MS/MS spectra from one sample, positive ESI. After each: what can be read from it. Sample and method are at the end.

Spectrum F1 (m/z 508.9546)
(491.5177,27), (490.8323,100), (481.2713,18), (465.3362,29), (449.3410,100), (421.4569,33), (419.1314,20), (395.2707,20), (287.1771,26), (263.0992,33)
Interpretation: Likely inorganic or metal-containing ion. A better scan would help confirm this. (p = 0.77). Eluted at 120 s.

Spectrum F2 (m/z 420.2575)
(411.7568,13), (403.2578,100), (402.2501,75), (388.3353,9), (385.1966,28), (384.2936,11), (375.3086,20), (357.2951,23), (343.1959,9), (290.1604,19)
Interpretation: Best ion formula, uncertain: C20H38NO8+. A better scan would help confirm this. (p = 0.80). Eluted at 176 s.
Peak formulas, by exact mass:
- m/z 290.1604 C13H24NO6+ (C7H14O2 lost)
- m/z 402.2501 C20H36NO7+ (H2O lost)
Ranked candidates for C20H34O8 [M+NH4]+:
- Botcinolide, CCCCC(O)C=CC(=O)OC1C(C)OC(=O)C(C)C(O)C(C)(O)C(O)C1C, p=10%
- not listed, p=90%

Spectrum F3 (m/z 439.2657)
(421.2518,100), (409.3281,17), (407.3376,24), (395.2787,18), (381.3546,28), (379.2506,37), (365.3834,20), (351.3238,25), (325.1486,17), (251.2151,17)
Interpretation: Mass differences fit CO2 to 395.2787. No formula scored well. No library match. Eluted at 263 s.

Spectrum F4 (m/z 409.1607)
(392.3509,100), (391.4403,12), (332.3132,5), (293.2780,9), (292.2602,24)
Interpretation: Best ion formula, uncertain: C22H26NaO6+. Another ion of the same compound would help confirm this. Some main peaks are unassigned, so the spectrum may be mixed. Eluted at 387 s.

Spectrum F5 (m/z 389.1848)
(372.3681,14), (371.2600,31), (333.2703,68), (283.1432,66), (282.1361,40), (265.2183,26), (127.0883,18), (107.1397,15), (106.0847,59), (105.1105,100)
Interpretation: Small ions: 127.0883 C6H11N2O+, 106.0847 C4H12NO2+. No formula scored well. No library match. Eluted at 399 s.

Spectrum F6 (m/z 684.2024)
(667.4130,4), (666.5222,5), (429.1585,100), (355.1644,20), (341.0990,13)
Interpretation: Likely siloxane background ion. A better scan would help confirm this. (p = 0.93). Eluted at 415 s.

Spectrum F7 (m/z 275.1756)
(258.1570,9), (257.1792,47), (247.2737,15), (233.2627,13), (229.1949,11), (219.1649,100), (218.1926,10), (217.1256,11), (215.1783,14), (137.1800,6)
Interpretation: Best ion formula, uncertain: C16H23N2O2+. Another ion of the same compound would help confirm this. Eluted at 447 s.

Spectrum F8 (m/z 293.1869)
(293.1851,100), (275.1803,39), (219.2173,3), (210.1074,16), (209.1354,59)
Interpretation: Best ion formula, uncertain: C16H25N2O3+. A better scan would help confirm this. Eluted at 499 s.

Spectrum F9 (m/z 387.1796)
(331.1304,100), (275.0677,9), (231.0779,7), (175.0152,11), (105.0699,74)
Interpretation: Likely formula C22H26O6 ([M+H]+, ion C22H27O6+). Eluted at 535 s.

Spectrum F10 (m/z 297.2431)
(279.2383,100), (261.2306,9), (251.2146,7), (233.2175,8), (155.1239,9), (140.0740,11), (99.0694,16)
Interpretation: Best ion formula, uncertain: C18H33O3+. A better scan would help confirm this. Some main peaks are unassigned, so the spectrum may be mixed. Eluted at 629 s.

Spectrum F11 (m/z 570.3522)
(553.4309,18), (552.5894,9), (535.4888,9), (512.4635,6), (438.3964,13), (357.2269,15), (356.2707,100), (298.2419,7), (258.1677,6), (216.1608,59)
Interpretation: Tentative formulas, best first: C28H54NNaO7P+ (67% of fragment height); C30H53NO7P+ (64% of fragment height). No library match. Eluted at 680 s.

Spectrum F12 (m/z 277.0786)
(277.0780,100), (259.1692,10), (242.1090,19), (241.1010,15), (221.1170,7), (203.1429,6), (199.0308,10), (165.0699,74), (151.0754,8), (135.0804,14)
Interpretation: Mass differences fit HCl to 241.1010, C6H6 to 199.0308. Tentative formulas, best first: C16H15ClFO+ (53% of fragment height). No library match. Eluted at 747 s.

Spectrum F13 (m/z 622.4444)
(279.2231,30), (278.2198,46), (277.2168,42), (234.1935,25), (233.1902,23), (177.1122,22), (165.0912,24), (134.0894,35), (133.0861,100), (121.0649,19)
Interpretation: Likely formula C32H58O10 ([M+NH4]+, ion C32H62NO10+). The selected precursor is its M+2 isotope peak. (p = 0.75). Eluted at 810 s.

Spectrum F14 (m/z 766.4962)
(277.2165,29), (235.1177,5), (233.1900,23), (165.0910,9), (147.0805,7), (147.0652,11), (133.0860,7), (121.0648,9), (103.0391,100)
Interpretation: [M+NH4]+ of C38H68O14; a weak lead is CCCCCCCCc1ccc(OCCOCCOCCOCCOCCOCCOCCOCCOCCOCCOCCOCC(=O)O)cc1 or something close to it. (p = 0.51). Eluted at 872 s.
Peak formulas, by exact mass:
- m/z 103.0391 C4H7O3+
- m/z 121.0648 C8H9O+
- m/z 133.0860 C6H13O3+
- m/z 147.0652 C6H11O4+
- m/z 147.0805 C10H11O+
- m/z 165.0910 C10H13O2+
- m/z 233.1900 C16H25O+
- m/z 235.1177 C10H19O6+
- m/z 277.2165 C18H29O2+
Ranked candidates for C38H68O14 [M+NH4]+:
- CCCCCCCCc1ccc(OCCOCCOCCOCCOCCOCCOCCOCCOCCOCCOCCOCC(=O)O)cc1, p=20%
- CC(C)(C)CC(C)(C)c1ccc(OCCOCCOCCOCCOCCOCCOCCOCCOCCOCCOCCOCC(=O)O)cc1 (in silico), p=13%
- not listed, p=67%

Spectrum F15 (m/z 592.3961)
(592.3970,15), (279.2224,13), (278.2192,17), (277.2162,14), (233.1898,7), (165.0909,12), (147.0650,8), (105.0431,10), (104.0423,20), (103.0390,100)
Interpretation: Best ion formula, uncertain: C30H56NO10+. The selected precursor is its M+2 isotope peak. (p = 0.55). Eluted at 950 s.

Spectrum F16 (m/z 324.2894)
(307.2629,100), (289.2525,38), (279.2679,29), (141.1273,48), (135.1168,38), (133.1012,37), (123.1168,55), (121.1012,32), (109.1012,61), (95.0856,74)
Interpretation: Composition C20H38NO2+; not identified further. A better scan would help confirm this. (p = 0.98). Eluted at 1053 s.
Peak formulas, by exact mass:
- m/z 95.0856 C7H11+
- m/z 109.1012 C8H13+
- m/z 121.1012 C9H13+
- m/z 123.1168 C9H15+
- m/z 133.1012 C10H13+ (C10H25NO2 lost)
- m/z 135.1168 C10H15+ (C10H23NO2 lost)
- m/z 141.1273 C9H17O+ (C11H21NO lost)
- m/z 279.2679 C19H35O+ (CH3NO lost)
- m/z 289.2525 C20H33O+ (H2O + NH3 lost)
- m/z 307.2629 C20H35O2+ (NH3 lost)

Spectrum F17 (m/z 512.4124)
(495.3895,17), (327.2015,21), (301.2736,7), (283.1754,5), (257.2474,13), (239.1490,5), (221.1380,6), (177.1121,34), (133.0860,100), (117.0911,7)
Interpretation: Best ion formula, uncertain: C26H58NO8+. A better scan would help confirm this. (p = 0.59). Eluted at 1109 s.
Peak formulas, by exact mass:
- m/z 117.0911 C6H13O2+
- m/z 133.0860 C6H13O3+
- m/z 177.1121 C8H17O4+
- m/z 221.1380 C10H21O5+
- m/z 239.1490 C10H23O6+
- m/z 257.2474 C16H33O2+
- m/z 283.1754 C12H27O7+
- m/z 327.2015 C14H31O8+ (C12H27N lost)
- m/z 495.3895 C26H55O8+ (NH3 lost)
Ranked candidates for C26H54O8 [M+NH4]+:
- Dodecylheptaglycol, CCCCCCCCCCCCOCCOCCOCCOCCOCCOCCOCCO, p=21%
- not listed, p=79%

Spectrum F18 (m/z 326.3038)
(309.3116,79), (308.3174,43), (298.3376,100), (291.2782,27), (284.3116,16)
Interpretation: Best ion formula, uncertain: C20H40NO2+. A better scan would help confirm this. Some main peaks are unassigned, so the spectrum may be mixed. Eluted at 1223 s.

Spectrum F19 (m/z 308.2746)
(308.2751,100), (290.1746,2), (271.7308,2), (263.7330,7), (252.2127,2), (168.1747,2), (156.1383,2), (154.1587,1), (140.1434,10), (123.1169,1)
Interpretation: Mass differences fit C4H8 to 252.2127. No formula scored well. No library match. Eluted at 1272 s.

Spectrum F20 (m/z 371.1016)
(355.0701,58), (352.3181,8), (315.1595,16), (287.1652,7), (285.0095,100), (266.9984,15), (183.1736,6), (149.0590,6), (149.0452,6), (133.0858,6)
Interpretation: Likely siloxane background ion. (p = 0.95). Eluted at 1301 s.

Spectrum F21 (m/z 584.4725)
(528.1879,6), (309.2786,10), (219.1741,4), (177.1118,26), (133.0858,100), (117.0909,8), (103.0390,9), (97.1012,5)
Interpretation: [M+NH4]+ of C30H62O9; a weak lead is CCCCCCCCCCCCCCOCCOCCOCCOCCOCCOCCOCCOCCO or something close to it. Class: Organooxygen compounds. A better scan would help confirm this. (p = 0.53). Eluted at 1376 s.
Peak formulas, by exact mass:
- m/z 97.1012 C7H13+
- m/z 103.0390 C4H7O3+
- m/z 117.0909 C6H13O2+
- m/z 133.0858 C6H13O3+
- m/z 177.1118 C8H17O4+
- m/z 219.1741 C15H23O+
- m/z 309.2786 C20H37O2+
Ranked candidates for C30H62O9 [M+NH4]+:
- CCCCCCCCCCCCCCOCCOCCOCCOCCOCCOCCOCCOCCO, p=53%
- not listed, p=47%

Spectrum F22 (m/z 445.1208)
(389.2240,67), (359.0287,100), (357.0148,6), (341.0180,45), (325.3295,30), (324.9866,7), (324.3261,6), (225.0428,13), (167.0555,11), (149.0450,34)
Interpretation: Likely siloxane background ion. (p = 0.95). Eluted at 1520 s.

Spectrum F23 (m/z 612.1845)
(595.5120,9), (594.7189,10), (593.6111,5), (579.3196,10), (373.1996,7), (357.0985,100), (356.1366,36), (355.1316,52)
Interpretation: Tentative formulas, best first: C34H30NO10+ (59% of fragment height). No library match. Eluted at 1556 s.

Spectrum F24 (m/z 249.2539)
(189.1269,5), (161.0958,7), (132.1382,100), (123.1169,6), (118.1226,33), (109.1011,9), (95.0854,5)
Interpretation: Small ions: 132.1382 C7H18NO+, 118.1226 C6H16NO+. No formula scored well. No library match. Eluted at 1680 s.

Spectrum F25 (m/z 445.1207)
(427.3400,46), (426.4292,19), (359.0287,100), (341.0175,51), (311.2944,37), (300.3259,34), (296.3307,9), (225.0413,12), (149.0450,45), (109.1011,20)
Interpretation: Best ion formula, uncertain: C22H27ClNaO4S+. Another ion of the same compound would help confirm this. Eluted at 1728 s.

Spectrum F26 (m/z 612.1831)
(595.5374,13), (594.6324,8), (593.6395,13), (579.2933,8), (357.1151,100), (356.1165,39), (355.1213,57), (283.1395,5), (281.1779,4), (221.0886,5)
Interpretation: Tentative formulas, best first: C34H30NO10+ (60% of fragment height). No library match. Eluted at 1758 s.

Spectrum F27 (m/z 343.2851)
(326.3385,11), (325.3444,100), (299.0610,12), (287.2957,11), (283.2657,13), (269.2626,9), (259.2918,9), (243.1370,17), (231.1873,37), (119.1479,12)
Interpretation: Mass differences fit C2H4O2 to 283.2657. No formula scored well. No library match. Eluted at 1777 s.

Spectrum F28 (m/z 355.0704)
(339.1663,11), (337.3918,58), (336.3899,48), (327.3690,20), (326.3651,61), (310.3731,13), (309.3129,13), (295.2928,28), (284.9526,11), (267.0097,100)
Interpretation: Likely siloxane background ion. A better scan would help confirm this. (p = 0.93). Eluted at 1795 s.

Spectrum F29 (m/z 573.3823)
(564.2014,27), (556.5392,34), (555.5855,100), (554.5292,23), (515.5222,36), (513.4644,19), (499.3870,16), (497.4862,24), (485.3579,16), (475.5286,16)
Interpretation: Mass differences fit C2H2O3 to 499.3870. No formula scored well. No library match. Eluted at 1897 s.

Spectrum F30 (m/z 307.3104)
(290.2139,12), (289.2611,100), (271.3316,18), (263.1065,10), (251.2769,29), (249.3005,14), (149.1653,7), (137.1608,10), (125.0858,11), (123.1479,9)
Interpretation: Mass differences fit HCl to 271.3316. No formula scored well. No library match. Eluted at 1948 s.

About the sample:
Organism: Homo sapiens
Instrument: LTQ Orbitrap Velos
Study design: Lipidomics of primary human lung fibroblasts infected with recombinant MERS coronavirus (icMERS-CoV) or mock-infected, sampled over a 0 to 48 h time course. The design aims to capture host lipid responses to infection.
Material: primary lung fibroblasts
Time: 48 h
Method: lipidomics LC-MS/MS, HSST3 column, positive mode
Treatment: mock infection (control)
Study: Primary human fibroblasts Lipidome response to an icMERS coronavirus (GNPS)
